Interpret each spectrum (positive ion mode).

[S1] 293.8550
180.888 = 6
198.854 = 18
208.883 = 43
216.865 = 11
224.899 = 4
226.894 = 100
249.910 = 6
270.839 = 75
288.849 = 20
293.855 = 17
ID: Reads as inorganic or metal-containing ion. It comes off at 1.1 min.

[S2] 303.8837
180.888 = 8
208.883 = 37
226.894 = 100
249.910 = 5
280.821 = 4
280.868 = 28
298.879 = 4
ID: Reads as inorganic or metal-containing ion. It comes off at 1.1 min.

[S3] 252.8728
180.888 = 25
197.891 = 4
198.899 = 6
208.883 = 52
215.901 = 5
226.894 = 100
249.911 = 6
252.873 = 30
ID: Reads as inorganic or metal-containing ion. It comes off at 1.1 min.

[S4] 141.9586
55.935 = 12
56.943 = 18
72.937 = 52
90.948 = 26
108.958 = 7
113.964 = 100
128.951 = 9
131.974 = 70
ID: Reads as inorganic or metal-containing ion. It comes off at 1.1 min.

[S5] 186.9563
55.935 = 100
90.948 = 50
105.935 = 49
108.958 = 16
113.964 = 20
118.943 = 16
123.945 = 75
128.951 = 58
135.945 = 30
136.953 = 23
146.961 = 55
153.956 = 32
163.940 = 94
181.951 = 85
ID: Reads as inorganic or metal-containing ion. It comes off at 1.2 min.

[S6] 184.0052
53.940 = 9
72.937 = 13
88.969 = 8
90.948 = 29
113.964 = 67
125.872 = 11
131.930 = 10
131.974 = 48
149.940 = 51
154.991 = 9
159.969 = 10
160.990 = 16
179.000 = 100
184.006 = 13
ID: Reads as inorganic or metal-containing ion. It comes off at 1.2 min.

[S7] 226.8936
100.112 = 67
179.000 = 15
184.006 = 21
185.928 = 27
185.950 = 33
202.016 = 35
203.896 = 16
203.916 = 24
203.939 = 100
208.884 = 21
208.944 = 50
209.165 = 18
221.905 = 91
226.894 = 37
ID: Reads as inorganic or metal-containing ion. It comes off at 1.2 min.

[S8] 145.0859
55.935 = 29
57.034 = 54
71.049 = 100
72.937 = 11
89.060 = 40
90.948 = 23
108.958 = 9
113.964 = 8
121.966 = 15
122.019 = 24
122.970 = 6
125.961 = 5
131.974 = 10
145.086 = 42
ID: The ion is C7H13O3+. This scan alone may not settle the call. It comes off at 1.2 min.
Candidates, with the chance of each: 30% 1-butyrylglycerol, CCCC(=O)OCC(O)CO as [M+H-H2O]+; 5% [(2R)-oxiran-2-yl]methyl butanoate, CCCC(=O)OCC1CO1 as [M+H]+; 65% not listed
Fragment ions: 57.034: C3H5O+ (loss of C4H8O2); 71.049: C4H7O+ (loss of C3H6O2); 89.060: C4H9O2+ (loss of C3H4O); 145.086: C7H13O3+ precursor

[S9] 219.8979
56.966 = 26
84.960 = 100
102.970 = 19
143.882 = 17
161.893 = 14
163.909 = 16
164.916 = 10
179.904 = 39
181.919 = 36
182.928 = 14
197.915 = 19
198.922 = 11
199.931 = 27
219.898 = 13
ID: Reads as inorganic or metal-containing ion. It comes off at 1.2 min.

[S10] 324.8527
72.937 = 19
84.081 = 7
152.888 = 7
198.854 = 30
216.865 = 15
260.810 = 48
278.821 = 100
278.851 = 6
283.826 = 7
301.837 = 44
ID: Reads as inorganic or metal-containing ion. It comes off at 1.2 min.

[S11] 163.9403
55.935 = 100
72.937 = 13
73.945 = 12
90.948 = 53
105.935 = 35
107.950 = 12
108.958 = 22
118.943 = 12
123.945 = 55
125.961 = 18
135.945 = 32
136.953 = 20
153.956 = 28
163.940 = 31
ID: Reads as inorganic or metal-containing ion. It comes off at 1.2 min.

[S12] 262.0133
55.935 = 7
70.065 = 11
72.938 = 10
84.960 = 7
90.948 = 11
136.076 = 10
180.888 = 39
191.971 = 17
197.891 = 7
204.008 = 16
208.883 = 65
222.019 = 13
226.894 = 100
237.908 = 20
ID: Reads as inorganic or metal-containing ion. It comes off at 1.3 min.

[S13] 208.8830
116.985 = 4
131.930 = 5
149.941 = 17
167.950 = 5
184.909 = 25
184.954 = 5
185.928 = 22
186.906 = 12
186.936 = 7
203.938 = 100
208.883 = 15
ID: Reads as inorganic or metal-containing ion. It comes off at 1.3 min.

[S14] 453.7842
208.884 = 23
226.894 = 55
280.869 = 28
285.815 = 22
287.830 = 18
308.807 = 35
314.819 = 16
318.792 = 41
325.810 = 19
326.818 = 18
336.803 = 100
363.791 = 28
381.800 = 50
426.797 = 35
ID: Reads as inorganic or metal-containing ion. It comes off at 1.3 min.

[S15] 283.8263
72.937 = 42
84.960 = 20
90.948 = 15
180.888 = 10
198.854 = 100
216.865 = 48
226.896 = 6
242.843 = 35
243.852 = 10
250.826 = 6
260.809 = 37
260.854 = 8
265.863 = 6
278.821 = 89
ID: Reads as inorganic or metal-containing ion. It comes off at 1.3 min.

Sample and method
Source given for the study: Bacteria
MS platform: Q Exactive
Strain: JB232
Title: Cheese culture extracts 20190516
Repository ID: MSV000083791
